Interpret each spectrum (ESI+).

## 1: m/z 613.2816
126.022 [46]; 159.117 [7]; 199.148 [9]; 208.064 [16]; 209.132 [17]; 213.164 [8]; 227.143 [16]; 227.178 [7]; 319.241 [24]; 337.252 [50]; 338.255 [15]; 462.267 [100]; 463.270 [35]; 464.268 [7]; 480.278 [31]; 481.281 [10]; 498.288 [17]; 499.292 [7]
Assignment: [M+NH4]+ of C26H45NO10S2; a weak lead is 3-Sulfocholyltaurine, CC(CCC(=O)NCCS(=O)(=O)O)C1CCC2C3C(O)CC4CC(OS(=O)(=O)O)CCC4(C)C3CC(O)C12C or something close to it. Class: Steroids and steroid derivatives. (p = 0.52). RT = 3.2 min.
Fragment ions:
  498.288 = C23H48NO6S2+
  480.278 = C22H42NO10+
  464.268 = C22H42NO7S+
  462.267 = C22H40NO9+
  227.178 = C17H23+
  227.143 = C16H19O+
  213.164 = C16H21+
  208.064 = C7H14NO4S+
  199.148 = C15H19+
  159.117 = C12H15+
  126.022 = C2H8NO3S+
Candidates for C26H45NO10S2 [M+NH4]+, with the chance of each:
  3-Sulfocholyltaurine, CC(CCC(=O)NCCS(=O)(=O)O)C1CCC2C3C(O)CC4CC(OS(=O)(=O)O)CCC4(C)C3CC(O)C12C 0.28
  CC(CCC(=O)NCCS(=O)(=O)O)C1CCC2C3C(OS(=O)(=O)O)CC4CC(O)CCC4(C)C3CC(O)C12C 0.14
  CC(CCC(=O)NCCS(=O)(=O)O)C1CCC2C3C(O)CC4CC(O)CCC4(C)C3CC(OS(=O)(=O)O)C12C (in silico) 0.03
  none of these 0.55

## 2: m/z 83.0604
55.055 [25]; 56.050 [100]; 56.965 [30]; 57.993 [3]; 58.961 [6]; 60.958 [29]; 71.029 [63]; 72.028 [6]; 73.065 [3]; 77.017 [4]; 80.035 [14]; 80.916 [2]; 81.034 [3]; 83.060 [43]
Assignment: The ion is C4H7N2+. This scan alone may not settle the call. RT = 3.3 min

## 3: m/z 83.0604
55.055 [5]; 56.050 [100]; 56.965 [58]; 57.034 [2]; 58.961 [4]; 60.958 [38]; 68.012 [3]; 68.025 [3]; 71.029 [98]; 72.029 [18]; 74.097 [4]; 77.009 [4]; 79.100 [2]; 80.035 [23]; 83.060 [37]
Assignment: The ion is C4H7N2+. This scan alone may not settle the call. Some main peaks are unassigned, so the spectrum may be mixed. RT = 3.1 min

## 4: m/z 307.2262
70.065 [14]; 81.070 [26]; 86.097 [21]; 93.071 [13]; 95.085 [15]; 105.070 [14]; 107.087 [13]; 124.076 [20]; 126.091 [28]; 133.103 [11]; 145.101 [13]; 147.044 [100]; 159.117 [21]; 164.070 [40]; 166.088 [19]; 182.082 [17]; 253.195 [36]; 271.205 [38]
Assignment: Losses from the precursor: 2 H2O to 271.205, 3 H2O to 253.195. Fragments with one fitting formula: 159.117 C12H15+, 145.101 C11H13+, 105.070 C8H9+, 95.085 C7H11+, 93.071 C7H9+, 86.097 C5H12N+, 81.070 C6H9+, 70.065 C4H8N+. Often a marker: 86.097 (leucine or isoleucine immonium); isomers are possible. No formula scored well. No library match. RT = 2.8 min

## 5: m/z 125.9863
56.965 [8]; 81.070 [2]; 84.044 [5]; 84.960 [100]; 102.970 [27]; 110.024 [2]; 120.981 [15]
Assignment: Likely calcium adduct ion: CaC3H4NO2+. (p = 0.65). RT = 2.9 min

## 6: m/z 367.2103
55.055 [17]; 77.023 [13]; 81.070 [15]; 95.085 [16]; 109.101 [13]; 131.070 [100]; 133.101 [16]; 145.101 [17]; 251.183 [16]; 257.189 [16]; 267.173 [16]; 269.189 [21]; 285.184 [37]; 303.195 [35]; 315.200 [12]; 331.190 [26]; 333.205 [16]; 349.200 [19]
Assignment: Best ion formula, uncertain: C20H31O6+. (p = 0.55). RT = 3.1 min.
Fragment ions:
  349.200 = C20H29O5+ (H2O lost)
  331.190 = C20H27O4+ (2 H2O lost)
  303.195 = C19H27O3+ (CH2O2 + H2O lost)
  285.184 = C19H25O2+ (CH6O4 lost)
  269.189 = C19H25O+ (CH6O5 lost)
  267.173 = C19H23O+
  257.189 = C18H25O+
  145.101 = C11H13+
  133.101 = C10H13+
  131.070 = C6H11O3+
  109.101 = C8H13+
  95.085 = C7H11+
  81.070 = C6H9+
  77.023 = C2H5O3+
  55.055 = C4H7+

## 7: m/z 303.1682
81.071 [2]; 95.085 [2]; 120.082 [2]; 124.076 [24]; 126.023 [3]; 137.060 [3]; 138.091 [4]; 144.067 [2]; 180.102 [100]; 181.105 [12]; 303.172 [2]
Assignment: Best ion formula, uncertain: C17H23N2O3+. (p = 0.53). RT = 3.0 min.
Fragment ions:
  303.172 = C17H23N2O3+ (precursor)
  180.102 = C10H14NO2+
  138.091 = C8H12NO+
  124.076 = C7H10NO+

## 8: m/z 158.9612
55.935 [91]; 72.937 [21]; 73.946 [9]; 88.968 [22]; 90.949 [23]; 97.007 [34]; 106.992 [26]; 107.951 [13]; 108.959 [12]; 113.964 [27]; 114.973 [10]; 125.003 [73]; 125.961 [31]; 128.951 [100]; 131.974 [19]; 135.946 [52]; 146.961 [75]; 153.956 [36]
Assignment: Likely inorganic or metal-containing ion. (p = 0.80). RT = 3.1 min

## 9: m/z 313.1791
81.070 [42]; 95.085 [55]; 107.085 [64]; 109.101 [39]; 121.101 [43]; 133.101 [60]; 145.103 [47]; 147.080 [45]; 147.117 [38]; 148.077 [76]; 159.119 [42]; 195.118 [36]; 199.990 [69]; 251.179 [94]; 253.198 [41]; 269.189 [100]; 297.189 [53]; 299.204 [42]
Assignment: Best ion formula, uncertain: C20H25O3+. (p = 0.74). RT = 3.1 min.
Fragment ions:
  269.189 = C19H25O+ (CO2 lost)
  251.179 = C19H23+ (CH2O3 lost)
  195.118 = C15H15+
  147.117 = C11H15+
  147.080 = C10H11O+
  133.101 = C10H13+
  121.101 = C9H13+
  109.101 = C8H13+
  107.085 = C8H11+
  95.085 = C7H11+
  81.070 = C6H9+

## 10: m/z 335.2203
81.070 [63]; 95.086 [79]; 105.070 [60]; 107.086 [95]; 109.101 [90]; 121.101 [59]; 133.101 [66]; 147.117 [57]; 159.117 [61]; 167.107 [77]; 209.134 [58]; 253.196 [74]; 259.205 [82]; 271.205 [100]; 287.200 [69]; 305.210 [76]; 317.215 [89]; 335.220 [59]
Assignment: Likely formula C20H30O4 ([M+H]+, ion C20H31O4+). (p = 0.82). RT = 3.3 min.
Fragment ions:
  335.220 = C20H31O4+ (precursor)
  305.210 = C19H29O3+ (CH2O lost)
  287.200 = C19H27O2+ (CH4O2 lost)
  271.205 = C19H27O+ (CH2O2 + H2O lost)
  259.205 = C18H27O+ (C2H4O3 lost)
  253.196 = C19H25+ (CH6O4 lost)
  167.107 = C10H15O2+
  159.117 = C12H15+
  147.117 = C11H15+
  133.101 = C10H13+
  121.101 = C9H13+
  109.101 = C8H13+
  107.086 = C8H11+
  105.070 = C8H9+
  95.086 = C7H11+
  81.070 = C6H9+

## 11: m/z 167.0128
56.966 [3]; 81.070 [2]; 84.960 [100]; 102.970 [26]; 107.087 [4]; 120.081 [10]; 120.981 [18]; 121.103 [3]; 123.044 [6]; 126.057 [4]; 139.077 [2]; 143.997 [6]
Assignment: Likely inorganic or metal-containing ion. (p = 0.80). RT = 2.9 min

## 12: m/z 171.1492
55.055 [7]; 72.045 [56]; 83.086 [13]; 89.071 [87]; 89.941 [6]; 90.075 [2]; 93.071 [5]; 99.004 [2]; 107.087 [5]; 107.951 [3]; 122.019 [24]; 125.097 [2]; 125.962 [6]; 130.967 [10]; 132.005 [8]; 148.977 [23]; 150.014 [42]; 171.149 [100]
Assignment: [M+H]+ of C9H18N2O; best candidate, uncertain: 3-Cyclohexyl-1,1-dimethylurea, CN(C)C(=O)NC1CCCCC1. (p = 0.62). RT = 3.1 min.
Fragment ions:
  171.149 = C9H19N2O+ (precursor)
  107.087 = C8H11+ (CH8N2O lost)
  93.071 = C7H9+ (C2H10N2O lost)
  89.071 = C3H9N2O+ (C6H10 lost)
  83.086 = C6H11+ (C3H8N2O lost)
  72.045 = C3H6NO+ (C6H13N lost)
  55.055 = C4H7+
Candidates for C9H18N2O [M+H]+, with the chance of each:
  3-Cyclohexyl-1,1-dimethylurea, CN(C)C(=O)NC1CCCCC1 0.62
  none of these 0.38

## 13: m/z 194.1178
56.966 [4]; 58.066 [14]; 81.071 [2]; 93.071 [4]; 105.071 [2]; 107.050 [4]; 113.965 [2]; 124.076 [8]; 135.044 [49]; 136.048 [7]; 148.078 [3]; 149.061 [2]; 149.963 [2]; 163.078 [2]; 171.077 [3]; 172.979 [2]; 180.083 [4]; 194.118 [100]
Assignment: Likely formula C11H15NO2 ([M+H]+, ion C11H16NO2+). (p = 0.82). RT = 2.9 min.
Fragment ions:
  194.118 = C11H16NO2+ (precursor)
  135.044 = C8H7O2+ (C3H9N lost)
  124.076 = C7H10NO+ (C4H6O lost)
  107.050 = C7H7O+ (C4H9NO lost)
  58.066 = C3H8N+

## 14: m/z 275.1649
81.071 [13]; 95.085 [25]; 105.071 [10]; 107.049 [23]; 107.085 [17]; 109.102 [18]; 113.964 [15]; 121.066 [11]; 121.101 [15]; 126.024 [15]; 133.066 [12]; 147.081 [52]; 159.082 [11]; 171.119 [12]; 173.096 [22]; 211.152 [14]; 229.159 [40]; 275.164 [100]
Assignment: [M+H]+ of C17H22O3; best candidate, uncertain: Podocarpic acid, CC1(C(=O)O)CCCC2(C)c3cc(O)ccc3CCC12. (p = 0.55). RT = 3.2 min.
Fragment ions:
  275.164 = C17H23O3+ (precursor)
  229.159 = C16H21O+ (CH2O2 lost)
  173.096 = C12H13O+
  147.081 = C10H11O+
  121.101 = C9H13+
  107.085 = C8H11+
  107.049 = C7H7O+
  105.071 = C8H9+
  95.085 = C7H11+
  81.071 = C6H9+
Candidates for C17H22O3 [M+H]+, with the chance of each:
  Podocarpic acid, CC1(C(=O)O)CCCC2(C)c3cc(O)ccc3CCC12 0.55
  13-Hydroxy-8,11,13-podocarpatrien-18-oic acid, CC1(C(=O)O)CCCC2(C)c3ccc(O)cc3CCC12 0.16
  none of these 0.29

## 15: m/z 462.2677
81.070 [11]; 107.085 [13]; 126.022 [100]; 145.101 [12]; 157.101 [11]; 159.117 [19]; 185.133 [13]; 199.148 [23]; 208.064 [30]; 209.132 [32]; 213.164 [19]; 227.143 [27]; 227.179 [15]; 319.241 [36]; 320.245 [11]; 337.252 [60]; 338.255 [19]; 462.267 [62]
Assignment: Best ion formula, uncertain: C26H40NO4S+. (p = 0.64). RT = 3.1 min.
Fragment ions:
  462.267 = C26H40NO4S+ (precursor)
  337.252 = C24H33O+
  319.241 = C24H31+
  227.179 = C17H23+
  227.143 = C16H19O+
  213.164 = C16H21+
  209.132 = C16H17+
  208.064 = C7H14NO4S+
  199.148 = C15H19+
  185.133 = C14H17+
  159.117 = C12H15+
  157.101 = C12H13+
  145.101 = C11H13+
  126.022 = C2H8NO3S+
  107.085 = C8H11+
  81.070 = C6H9+

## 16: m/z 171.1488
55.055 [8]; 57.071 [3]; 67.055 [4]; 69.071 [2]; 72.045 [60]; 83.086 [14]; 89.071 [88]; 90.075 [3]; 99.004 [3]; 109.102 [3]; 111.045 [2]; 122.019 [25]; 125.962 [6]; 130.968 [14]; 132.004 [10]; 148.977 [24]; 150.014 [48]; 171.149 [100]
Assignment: [M+H]+ of C9H18N2O; best candidate, uncertain: 3-Cyclohexyl-1,1-dimethylurea, CN(C)C(=O)NC1CCCCC1. (p = 0.62). RT = 3.3 min.
Fragment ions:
  171.149 = C9H19N2O+ (precursor)
  89.071 = C3H9N2O+ (C6H10 lost)
  83.086 = C6H11+ (C3H8N2O lost)
  72.045 = C3H6NO+ (C6H13N lost)
  67.055 = C5H7+
  55.055 = C4H7+
Candidates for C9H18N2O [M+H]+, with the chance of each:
  3-Cyclohexyl-1,1-dimethylurea, CN(C)C(=O)NC1CCCCC1 0.62
  none of these 0.38

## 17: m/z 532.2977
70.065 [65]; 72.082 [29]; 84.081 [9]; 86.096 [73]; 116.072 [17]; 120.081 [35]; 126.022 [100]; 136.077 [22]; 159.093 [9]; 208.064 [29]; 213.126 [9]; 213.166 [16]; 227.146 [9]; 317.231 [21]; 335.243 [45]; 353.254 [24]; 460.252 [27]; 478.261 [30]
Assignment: Likely formula C26H45NO8S ([M+H]+, ion C26H46NO8S+). Class: Steroids and steroid derivatives. (p = 0.88). RT = 2.8 min.
Fragment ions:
  478.261 = C26H40NO5S+ (3 H2O lost)
  460.252 = C26H38NO4S+ (H8O4 lost)
  353.254 = C17H37O7+
  227.146 = C13H23OS+
  213.126 = C15H17O+
  208.064 = C7H14NO4S+
  126.022 = C2H8NO3S+
  120.081 = C8H10N+
  116.072 = C5H10NO2+
  86.096 = C5H12N+
  84.081 = C5H10N+
  72.082 = C4H10N+
  70.065 = C4H8N+
Candidates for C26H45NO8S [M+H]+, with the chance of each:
  CC(CCC(=O)NCCS(=O)(=O)O)C1CCC2(O)C3C(O)CC4CC(O)CC(O)C4(C)C3CCC12C 0.04
  CC(CCC(=O)NCCS(=O)(=O)O)C1CCC2C3C(O)C(O)C4CC(O)CCC4(C)C3CC(O)C12C (in silico) 0.03
  CC(CCC(=O)NCCS(=O)(=O)O)C1C(O)CC2C3C(O)C(O)C4CC(O)CCC4(C)C3CCC21C (in silico) 0.03
  none of these 0.90

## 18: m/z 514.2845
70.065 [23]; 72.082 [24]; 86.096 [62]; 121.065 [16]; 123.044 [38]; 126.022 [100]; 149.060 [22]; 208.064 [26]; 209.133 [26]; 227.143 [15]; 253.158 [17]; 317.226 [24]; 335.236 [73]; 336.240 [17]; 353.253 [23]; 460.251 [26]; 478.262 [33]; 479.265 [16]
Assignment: Likely formula C26H43NO7S ([M+H]+, ion C26H44NO7S+). Class: Steroids and steroid derivatives. (p = 0.90). RT = 3.0 min.
Fragment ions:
  478.262 = C26H40NO5S+ (2 H2O lost)
  460.251 = C26H38NO4S+ (3 H2O lost)
  353.253 = C17H37O7+
  335.236 = C24H31O+
  317.226 = C24H29+
  253.158 = C18H21O+
  227.143 = C16H19O+
  209.133 = C16H17+
  208.064 = C7H14NO4S+
  149.060 = C9H9O2+
  126.022 = C2H8NO3S+
  123.044 = C7H7O2+
  121.065 = C8H9O+
  86.096 = C5H12N+
  72.082 = C4H10N+
  70.065 = C4H8N+
Candidates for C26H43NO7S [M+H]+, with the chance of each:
  7-oxo-taurodeoxycholate, CC(CCC(=O)NCCS(=O)(=O)O)C1CCC2C3C(=O)CC4CC(O)CCC4(C)C3CC(O)C12C 0.18
  CC(CCC(=O)NCCS(=O)(=O)O)C1CCC2C3C(=O)C(O)C4CC(O)CCC4(C)C3CCC12C (in silico) 0.04
  CC(CCC(=O)NCCS(=O)(=O)O)C1CC(O)C2=C3CCC4CC(O)CCC4(C)C3CC(O)C21C (in silico) 0.03
  none of these 0.75

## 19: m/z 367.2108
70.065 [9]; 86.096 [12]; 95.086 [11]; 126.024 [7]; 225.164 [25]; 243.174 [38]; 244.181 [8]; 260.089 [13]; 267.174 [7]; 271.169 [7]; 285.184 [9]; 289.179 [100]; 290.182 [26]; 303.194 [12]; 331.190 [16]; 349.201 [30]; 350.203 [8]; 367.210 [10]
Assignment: Losses from the precursor: H2O to 349.201, 2 H2O to 331.190, CH2O2 + H2O to 303.194. Fragments with one fitting formula: 95.086 C7H11+, 86.096 C5H12N+, 70.065 C4H8N+. No formula scored well. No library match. RT = 2.8 min

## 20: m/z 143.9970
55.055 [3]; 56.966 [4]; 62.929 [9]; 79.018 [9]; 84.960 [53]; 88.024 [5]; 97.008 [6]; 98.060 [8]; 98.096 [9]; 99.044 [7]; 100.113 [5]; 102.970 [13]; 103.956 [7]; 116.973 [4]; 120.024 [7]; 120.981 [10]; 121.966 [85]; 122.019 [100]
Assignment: Likely inorganic or metal-containing ion. This scan alone may not settle the call. (p = 0.78). RT = 2.9 min

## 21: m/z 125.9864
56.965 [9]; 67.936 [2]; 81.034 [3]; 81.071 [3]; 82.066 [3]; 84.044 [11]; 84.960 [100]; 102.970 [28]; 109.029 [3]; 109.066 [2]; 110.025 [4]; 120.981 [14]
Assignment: Likely calcium adduct ion: CaC3H4NO2+. (p = 0.65). RT = 3.1 min

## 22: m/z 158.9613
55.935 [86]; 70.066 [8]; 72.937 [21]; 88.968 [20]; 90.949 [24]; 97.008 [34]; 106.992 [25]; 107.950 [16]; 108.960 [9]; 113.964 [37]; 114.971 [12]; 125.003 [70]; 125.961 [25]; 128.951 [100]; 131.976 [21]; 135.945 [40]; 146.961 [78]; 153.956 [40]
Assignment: Likely inorganic or metal-containing ion. (p = 0.80). RT = 2.8 min

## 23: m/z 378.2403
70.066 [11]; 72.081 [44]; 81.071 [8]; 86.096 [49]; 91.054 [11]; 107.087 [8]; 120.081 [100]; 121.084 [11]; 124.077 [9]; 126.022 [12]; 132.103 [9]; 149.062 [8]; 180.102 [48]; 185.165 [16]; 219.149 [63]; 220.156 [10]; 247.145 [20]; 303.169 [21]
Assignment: [M+H]+ of C20H31N3O4; a weak lead is Phe-Val-Ile, CCC(C)C(NC(=O)C(NC(=O)C(N)Cc1ccccc1)C(C)C)C(=O)O or something close to it. (p = 0.51). RT = 2.8 min.
Fragment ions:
  303.169 = C17H23N2O3+ (C3H9NO lost)
  247.145 = C14H19N2O2+
  220.156 = C10H22NO4+
  219.149 = C13H19N2O+
  185.165 = C10H21N2O+
  180.102 = C10H14NO2+
  120.081 = C8H10N+
  91.054 = C7H7+
  86.096 = C5H12N+
  81.071 = C6H9+
  72.081 = C4H10N+
  70.066 = C4H8N+

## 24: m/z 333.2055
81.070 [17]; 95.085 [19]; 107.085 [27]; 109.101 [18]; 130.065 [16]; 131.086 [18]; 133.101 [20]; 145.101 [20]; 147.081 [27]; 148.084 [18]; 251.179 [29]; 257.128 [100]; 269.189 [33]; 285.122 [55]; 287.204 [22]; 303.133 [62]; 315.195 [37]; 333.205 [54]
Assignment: Likely formula C20H28O4 ([M+H]+, ion C20H29O4+). (p = 0.89). RT = 3.1 min.
Fragment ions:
  333.205 = C20H29O4+ (precursor)
  315.195 = C20H27O3+ (H2O lost)
  269.189 = C19H25O+ (CH2O2 + H2O lost)
  251.179 = C19H23+ (CH6O4 lost)
  147.081 = C10H11O+
  145.101 = C11H13+
  133.101 = C10H13+
  131.086 = C10H11+
  109.101 = C8H13+
  107.085 = C8H11+
  95.085 = C7H11+
  81.070 = C6H9+

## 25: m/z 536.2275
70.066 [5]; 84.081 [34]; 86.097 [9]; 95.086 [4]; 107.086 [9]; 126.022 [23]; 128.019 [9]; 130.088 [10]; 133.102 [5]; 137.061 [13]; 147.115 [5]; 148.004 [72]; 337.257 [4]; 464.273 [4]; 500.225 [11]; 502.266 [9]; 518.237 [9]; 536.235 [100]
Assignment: Fragments with one fitting formula: 107.086 C8H11+, 95.086 C7H11+, 86.097 C5H12N+, 84.081 C5H10N+, 70.066 C4H8N+. Often a marker: 84.081 (lysine or pipecolate immonium); isomers are possible. No formula scored well. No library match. RT = 3.3 min

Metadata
Source: Mus musculus
MS platform: Q-Exactive
Preparation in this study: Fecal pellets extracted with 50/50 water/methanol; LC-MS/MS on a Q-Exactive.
Extract: 50/50 water/methanol
Medium: high-fat diet
Treatment: intermittent hypoxia (IHH)
Latitude and longitude as deposited: 32.84 N, 117.26 W
Time: collection 5
Genotype: LDLR knockout
Cage: 1
Setting: In chamber
Material: feces
Dose: 8 weeks
Study: Mouse Fecal Metabolites
